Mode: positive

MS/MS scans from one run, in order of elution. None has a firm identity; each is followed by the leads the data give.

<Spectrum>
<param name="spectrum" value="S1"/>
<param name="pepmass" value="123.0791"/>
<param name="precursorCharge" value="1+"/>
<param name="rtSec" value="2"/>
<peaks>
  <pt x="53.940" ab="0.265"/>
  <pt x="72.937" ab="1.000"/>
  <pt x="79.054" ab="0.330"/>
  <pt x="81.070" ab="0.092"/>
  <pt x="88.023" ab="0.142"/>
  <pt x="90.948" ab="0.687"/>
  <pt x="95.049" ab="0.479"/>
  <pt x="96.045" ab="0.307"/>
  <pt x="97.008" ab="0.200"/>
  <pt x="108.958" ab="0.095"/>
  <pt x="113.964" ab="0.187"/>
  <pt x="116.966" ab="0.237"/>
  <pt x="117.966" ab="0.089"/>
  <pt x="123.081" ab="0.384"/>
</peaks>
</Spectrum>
Ion formula probably C8H11O+.

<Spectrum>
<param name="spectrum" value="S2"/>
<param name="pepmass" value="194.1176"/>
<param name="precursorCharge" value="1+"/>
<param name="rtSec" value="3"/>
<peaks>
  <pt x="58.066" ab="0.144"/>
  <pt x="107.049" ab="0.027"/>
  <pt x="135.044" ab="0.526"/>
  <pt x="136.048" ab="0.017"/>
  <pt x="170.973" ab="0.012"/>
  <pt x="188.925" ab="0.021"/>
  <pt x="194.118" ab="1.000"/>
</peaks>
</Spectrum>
Tentatively (4-carboxyphenyl)methyl-trimethylazanium, C[N+](C)(C)Cc1ccc(C(=O)O)cc1 (C11H16NO2, [M]+).
Peaks: m/z 58.066 C3H8N+ | m/z 107.049 C7H7O+ (C4H9NO lost) | m/z 135.044 C8H7O2+ (C3H9N lost) | m/z 194.118 C11H16NO2+ precursor
Possible structures for C11H16NO2 [M]+ (probability): (4-carboxyphenyl)methyl-trimethylazanium, C[N+](C)(C)Cc1ccc(C(=O)O)cc1 0.58 | (3-carboxyphenyl)methyl-trimethylazanium, C[N+](C)(C)Cc1cccc(C(=O)O)c1 0.06 | none of these 0.36

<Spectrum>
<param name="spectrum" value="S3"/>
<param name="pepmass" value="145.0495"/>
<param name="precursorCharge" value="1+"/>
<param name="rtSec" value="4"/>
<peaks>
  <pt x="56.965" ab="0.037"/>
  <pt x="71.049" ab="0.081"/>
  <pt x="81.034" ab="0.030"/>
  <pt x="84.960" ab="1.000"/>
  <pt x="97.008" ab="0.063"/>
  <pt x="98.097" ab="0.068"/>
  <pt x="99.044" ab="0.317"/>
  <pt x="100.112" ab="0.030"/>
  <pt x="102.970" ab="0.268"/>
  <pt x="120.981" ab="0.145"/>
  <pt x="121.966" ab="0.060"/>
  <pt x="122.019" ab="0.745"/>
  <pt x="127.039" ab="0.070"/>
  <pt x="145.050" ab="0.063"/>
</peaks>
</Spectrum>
Ion formula probably C6H9O4+. Much of the strong signal is not assigned to this ion.

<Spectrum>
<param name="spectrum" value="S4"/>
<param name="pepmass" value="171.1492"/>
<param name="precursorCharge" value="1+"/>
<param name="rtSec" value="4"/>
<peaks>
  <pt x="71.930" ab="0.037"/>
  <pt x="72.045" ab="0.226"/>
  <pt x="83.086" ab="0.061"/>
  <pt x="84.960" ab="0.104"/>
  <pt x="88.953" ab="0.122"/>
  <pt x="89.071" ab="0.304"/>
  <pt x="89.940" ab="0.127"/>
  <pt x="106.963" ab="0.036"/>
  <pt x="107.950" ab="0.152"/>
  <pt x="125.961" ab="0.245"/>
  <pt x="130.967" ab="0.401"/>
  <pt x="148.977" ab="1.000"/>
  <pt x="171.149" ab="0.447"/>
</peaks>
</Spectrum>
Ion formula probably C9H19N2O+. Much of the strong signal is not assigned to this ion.

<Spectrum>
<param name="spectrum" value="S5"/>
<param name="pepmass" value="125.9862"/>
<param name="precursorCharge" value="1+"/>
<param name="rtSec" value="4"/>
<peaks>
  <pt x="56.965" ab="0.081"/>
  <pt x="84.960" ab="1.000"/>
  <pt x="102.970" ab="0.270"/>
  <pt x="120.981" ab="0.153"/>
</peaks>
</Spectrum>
Reads as calcium adduct ion (CaC3H4NO2+).

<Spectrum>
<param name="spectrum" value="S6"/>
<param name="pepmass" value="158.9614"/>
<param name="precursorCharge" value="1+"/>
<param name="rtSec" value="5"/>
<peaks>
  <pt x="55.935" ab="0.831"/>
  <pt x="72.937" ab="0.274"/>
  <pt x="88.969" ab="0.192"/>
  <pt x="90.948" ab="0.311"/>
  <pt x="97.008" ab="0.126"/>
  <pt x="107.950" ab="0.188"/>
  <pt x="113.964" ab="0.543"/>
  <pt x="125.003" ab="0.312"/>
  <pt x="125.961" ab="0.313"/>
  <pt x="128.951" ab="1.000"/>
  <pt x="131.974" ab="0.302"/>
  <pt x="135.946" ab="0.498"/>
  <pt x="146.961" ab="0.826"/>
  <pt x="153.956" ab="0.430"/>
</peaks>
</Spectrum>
Likely inorganic or metal-containing ion.

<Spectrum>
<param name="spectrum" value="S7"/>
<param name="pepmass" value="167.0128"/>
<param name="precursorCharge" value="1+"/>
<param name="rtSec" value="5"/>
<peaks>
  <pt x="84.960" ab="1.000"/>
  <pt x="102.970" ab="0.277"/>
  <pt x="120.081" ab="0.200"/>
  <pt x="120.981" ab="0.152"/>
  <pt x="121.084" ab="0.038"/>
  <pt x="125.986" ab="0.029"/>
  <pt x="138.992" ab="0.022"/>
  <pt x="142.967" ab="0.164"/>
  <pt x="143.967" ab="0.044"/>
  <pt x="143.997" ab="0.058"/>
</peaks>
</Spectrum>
Reads as calcium adduct ion (CaC5H7N2O2+).

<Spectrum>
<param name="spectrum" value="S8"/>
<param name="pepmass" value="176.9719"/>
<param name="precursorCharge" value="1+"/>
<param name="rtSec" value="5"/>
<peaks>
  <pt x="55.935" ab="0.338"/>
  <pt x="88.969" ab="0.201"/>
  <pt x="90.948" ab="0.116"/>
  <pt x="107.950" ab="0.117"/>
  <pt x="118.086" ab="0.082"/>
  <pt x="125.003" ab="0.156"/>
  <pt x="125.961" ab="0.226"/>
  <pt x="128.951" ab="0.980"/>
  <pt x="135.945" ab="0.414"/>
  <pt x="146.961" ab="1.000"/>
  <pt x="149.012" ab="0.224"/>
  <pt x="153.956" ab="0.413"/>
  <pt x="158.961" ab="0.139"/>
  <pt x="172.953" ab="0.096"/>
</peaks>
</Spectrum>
Likely inorganic or metal-containing ion.

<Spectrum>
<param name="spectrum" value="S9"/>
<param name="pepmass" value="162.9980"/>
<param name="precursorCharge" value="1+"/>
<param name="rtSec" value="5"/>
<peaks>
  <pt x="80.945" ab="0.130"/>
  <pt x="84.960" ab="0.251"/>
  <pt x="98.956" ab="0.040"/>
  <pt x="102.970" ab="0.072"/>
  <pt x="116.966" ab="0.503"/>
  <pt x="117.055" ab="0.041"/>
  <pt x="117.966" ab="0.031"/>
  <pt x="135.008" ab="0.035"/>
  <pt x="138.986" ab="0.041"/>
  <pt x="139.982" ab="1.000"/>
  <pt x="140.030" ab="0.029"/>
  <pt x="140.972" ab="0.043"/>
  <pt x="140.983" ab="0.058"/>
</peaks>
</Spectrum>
Likely inorganic or metal-containing ion. This scan alone may not settle the call.

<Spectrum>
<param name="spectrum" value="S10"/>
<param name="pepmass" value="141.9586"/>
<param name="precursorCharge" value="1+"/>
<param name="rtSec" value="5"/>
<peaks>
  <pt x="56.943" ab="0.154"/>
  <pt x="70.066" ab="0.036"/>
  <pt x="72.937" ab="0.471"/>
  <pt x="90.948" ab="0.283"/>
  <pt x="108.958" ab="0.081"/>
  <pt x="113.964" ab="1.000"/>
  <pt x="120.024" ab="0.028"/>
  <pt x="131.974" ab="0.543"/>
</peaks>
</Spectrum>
Likely inorganic or metal-containing ion.

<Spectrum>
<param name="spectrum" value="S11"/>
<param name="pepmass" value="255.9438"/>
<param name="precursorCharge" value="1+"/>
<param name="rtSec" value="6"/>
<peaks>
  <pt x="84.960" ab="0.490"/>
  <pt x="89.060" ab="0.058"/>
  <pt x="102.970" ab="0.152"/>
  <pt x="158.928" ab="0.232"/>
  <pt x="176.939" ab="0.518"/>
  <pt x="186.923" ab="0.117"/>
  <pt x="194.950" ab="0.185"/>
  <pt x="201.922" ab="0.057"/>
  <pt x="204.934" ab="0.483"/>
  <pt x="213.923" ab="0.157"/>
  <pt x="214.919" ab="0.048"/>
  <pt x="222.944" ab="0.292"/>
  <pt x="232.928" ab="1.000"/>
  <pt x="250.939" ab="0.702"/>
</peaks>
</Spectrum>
Likely inorganic or metal-containing ion.

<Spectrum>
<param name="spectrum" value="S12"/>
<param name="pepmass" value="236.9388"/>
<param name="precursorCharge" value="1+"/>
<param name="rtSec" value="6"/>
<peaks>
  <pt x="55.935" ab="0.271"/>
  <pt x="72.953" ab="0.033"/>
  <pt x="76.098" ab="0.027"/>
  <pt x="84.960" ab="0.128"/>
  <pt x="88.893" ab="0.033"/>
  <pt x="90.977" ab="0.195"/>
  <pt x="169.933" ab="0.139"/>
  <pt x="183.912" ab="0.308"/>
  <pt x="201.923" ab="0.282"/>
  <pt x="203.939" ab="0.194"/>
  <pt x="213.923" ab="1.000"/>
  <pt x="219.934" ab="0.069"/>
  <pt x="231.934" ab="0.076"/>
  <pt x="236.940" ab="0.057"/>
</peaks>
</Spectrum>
Likely inorganic or metal-containing ion.

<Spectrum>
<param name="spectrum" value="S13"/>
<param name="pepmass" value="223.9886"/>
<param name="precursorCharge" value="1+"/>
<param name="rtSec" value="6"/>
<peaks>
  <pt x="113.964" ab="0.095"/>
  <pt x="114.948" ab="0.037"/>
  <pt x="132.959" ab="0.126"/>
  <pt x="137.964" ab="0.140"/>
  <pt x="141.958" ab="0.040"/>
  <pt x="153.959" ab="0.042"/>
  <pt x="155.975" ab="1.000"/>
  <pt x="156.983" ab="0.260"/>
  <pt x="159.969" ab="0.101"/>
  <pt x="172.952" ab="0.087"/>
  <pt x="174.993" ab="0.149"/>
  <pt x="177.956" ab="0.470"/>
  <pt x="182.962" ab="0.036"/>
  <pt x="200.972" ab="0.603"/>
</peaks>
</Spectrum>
Likely inorganic or metal-containing ion.

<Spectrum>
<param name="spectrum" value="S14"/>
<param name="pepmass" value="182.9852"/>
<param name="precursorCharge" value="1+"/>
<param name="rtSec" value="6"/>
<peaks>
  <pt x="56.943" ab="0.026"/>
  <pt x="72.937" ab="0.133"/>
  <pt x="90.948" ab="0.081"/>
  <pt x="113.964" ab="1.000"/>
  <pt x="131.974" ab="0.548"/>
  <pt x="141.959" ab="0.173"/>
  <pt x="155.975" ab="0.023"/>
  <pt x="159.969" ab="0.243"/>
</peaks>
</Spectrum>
Likely inorganic or metal-containing ion.

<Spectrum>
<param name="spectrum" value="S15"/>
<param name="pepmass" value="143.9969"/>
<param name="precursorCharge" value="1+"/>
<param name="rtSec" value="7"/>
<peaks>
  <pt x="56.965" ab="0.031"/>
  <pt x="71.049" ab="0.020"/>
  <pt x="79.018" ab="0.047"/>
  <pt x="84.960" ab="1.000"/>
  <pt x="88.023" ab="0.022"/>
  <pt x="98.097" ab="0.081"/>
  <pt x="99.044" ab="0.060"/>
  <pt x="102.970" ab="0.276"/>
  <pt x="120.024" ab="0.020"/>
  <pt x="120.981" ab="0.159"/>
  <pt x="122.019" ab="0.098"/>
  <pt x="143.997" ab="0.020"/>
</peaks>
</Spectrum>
Likely inorganic or metal-containing ion.

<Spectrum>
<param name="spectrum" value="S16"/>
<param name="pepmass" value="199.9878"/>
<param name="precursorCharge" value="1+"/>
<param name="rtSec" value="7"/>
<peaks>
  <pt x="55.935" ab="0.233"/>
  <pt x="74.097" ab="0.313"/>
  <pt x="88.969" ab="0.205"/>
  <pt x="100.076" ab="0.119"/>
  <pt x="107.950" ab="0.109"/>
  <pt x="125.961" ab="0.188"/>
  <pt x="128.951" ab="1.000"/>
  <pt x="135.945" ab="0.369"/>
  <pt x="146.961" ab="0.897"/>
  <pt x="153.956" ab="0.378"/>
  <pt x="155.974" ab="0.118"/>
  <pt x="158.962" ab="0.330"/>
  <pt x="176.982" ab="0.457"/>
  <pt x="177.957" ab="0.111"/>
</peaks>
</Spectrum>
Likely inorganic or metal-containing ion.

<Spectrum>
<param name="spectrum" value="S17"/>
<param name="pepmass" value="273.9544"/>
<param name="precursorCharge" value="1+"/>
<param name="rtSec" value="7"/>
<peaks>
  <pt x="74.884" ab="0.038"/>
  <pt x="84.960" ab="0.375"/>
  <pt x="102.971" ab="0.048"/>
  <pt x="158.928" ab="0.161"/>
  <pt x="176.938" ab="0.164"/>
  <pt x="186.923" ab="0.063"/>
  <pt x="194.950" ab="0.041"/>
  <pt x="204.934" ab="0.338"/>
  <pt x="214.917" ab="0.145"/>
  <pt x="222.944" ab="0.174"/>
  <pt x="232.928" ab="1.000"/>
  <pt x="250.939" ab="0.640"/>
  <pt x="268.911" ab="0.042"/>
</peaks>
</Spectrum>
Likely inorganic or metal-containing ion.

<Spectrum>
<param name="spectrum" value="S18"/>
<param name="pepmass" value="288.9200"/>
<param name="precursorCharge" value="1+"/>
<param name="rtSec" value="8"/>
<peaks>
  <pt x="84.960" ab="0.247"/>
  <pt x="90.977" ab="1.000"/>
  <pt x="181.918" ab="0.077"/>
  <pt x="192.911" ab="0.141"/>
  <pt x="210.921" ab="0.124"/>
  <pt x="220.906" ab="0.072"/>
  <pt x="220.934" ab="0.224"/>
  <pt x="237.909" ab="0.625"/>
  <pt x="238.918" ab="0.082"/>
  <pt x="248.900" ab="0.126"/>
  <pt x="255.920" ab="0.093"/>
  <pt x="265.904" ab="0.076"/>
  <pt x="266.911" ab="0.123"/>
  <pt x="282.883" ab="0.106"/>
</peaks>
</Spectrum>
Likely inorganic or metal-containing ion.

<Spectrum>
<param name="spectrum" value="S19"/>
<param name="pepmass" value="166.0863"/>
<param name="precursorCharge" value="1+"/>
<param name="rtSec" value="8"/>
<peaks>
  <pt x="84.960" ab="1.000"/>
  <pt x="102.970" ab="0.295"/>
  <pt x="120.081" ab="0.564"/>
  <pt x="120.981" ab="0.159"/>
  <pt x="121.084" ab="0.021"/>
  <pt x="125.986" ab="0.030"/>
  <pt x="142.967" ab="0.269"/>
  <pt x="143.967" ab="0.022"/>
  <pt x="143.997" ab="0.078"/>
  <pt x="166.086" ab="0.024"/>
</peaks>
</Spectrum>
Ion formula C9H12NO2+; adduct and structure open. Much of the strong signal is not assigned to this ion.

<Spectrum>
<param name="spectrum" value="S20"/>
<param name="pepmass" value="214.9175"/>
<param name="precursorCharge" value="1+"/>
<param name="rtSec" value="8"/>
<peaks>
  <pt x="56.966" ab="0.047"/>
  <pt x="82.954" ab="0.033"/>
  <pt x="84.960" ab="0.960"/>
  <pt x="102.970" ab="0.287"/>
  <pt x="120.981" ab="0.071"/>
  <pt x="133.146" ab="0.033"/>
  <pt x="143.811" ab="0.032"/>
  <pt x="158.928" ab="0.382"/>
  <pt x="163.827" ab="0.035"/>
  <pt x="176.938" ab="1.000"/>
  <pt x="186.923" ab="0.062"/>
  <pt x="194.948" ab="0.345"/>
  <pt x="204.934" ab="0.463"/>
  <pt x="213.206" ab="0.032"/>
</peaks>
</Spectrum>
Likely inorganic or metal-containing ion.

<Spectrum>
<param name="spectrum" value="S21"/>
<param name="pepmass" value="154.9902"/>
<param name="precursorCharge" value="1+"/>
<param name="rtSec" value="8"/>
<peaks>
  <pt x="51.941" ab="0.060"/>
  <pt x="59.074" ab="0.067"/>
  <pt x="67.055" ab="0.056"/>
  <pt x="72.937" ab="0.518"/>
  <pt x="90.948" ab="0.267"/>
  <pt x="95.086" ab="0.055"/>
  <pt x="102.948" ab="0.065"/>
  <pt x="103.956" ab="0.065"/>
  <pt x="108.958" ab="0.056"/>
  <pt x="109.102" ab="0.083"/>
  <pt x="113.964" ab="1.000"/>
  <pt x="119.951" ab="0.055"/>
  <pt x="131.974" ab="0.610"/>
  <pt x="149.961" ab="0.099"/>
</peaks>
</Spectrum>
Likely inorganic or metal-containing ion.

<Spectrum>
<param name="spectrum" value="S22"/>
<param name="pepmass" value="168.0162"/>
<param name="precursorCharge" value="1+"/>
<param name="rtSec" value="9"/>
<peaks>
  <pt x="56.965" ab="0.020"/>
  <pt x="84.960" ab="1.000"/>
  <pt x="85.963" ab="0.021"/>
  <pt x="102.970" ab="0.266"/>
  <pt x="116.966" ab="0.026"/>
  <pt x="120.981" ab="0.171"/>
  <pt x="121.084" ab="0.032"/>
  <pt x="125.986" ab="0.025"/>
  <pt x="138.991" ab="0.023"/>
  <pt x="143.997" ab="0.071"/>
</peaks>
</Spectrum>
Likely inorganic or metal-containing ion.

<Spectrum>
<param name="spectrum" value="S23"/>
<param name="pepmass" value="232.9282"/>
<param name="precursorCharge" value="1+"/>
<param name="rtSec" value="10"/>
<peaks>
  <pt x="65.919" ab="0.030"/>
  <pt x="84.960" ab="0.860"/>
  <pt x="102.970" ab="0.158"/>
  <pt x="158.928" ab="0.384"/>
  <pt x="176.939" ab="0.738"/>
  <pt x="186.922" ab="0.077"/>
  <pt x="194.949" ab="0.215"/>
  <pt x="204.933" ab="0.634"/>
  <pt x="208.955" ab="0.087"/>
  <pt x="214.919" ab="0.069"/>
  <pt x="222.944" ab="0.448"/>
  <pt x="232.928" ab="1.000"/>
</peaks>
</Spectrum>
Likely inorganic or metal-containing ion.

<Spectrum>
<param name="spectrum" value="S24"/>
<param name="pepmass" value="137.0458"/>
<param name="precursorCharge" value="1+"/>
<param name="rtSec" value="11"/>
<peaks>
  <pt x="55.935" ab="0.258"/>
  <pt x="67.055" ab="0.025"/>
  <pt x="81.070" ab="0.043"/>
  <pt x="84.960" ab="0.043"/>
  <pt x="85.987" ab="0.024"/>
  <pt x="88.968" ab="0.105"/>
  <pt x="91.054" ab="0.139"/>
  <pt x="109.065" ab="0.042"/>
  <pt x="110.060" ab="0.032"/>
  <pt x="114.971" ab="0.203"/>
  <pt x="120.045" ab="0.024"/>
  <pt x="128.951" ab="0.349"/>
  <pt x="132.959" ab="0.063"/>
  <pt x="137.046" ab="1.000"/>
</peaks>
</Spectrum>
Ion formula C5H5N4O+; adduct and structure open. This scan alone may not settle the call.

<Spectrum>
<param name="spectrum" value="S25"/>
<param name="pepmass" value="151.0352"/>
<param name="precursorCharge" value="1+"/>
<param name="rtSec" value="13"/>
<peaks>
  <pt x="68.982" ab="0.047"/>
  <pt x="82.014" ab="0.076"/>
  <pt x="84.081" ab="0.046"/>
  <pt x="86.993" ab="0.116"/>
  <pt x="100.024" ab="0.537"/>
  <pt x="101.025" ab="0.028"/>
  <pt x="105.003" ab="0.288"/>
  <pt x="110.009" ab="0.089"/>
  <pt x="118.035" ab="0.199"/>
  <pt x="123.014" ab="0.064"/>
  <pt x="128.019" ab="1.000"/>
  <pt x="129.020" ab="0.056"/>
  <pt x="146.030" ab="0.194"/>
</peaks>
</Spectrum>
Reads as magnesium adduct ion (MgC5H7N2O2+).

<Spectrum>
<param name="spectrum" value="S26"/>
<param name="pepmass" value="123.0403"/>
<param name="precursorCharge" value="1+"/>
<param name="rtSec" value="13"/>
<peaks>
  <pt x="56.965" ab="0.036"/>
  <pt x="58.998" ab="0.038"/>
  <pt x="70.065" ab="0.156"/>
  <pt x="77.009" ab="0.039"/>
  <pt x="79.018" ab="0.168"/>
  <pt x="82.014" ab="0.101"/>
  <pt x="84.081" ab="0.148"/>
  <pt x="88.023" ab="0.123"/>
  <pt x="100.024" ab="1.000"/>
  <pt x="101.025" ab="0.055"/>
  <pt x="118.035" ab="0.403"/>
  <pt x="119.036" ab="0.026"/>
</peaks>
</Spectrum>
Reads as magnesium adduct ion (MgC4H7N2O+).

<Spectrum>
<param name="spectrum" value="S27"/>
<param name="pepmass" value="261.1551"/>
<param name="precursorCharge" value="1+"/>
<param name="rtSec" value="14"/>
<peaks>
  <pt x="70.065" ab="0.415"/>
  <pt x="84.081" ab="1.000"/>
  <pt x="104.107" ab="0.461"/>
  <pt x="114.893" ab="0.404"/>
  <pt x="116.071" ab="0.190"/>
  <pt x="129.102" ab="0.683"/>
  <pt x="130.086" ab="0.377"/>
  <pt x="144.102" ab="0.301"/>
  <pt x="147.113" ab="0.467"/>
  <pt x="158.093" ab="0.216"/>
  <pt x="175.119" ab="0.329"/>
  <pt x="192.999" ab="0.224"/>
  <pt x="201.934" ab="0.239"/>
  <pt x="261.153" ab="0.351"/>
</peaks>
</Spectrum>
Tentative formulas, best first: C10H21N4O4+ 0.82. If right, neutral C10H20N4O4, [M+H]+. Assuming C10H21N4O4+: fragment formulas: 175.119 C6H15N4O2+, 158.093 C6H12N3O2+, 147.113 C6H15N2O2+, 144.102 C7H14NO2+, 130.086 C6H12NO2+, 129.102 C6H13N2O+, 116.071 C5H10NO2+, 104.107 C5H14NO+, 84.081 C5H10N+, 70.065 C4H8N+.

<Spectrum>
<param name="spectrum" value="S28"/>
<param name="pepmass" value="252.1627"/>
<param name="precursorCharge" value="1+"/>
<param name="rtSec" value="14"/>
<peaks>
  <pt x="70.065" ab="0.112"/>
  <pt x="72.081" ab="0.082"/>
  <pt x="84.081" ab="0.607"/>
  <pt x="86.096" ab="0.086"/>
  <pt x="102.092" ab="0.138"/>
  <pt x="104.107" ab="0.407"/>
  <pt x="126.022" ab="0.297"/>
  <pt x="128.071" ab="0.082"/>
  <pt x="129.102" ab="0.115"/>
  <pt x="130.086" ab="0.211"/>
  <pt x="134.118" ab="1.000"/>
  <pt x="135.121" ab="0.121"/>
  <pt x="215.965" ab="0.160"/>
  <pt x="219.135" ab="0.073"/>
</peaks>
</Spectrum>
Ion formula probably C11H26NO3S+.
Peaks: m/z 70.065 C4H8N+ | m/z 72.081 C4H10N+ | m/z 84.081 C5H10N+ | m/z 86.096 C5H12N+ | m/z 102.092 C5H12NO+ | m/z 104.107 C5H14NO+ | m/z 126.022 C2H8NO3S+ | m/z 128.071 C6H10NO2+ | m/z 130.086 C6H12NO2+ | m/z 134.118 C6H16NO2+

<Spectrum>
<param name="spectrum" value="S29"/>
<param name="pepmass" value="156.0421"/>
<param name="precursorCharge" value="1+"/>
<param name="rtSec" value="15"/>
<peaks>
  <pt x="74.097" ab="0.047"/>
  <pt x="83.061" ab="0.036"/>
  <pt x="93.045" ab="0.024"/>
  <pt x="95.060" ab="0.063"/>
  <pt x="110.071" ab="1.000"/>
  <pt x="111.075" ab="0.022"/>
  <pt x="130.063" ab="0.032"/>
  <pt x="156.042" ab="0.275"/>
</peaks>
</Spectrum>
Likely inorganic or metal-containing ion. This scan alone may not settle the call.
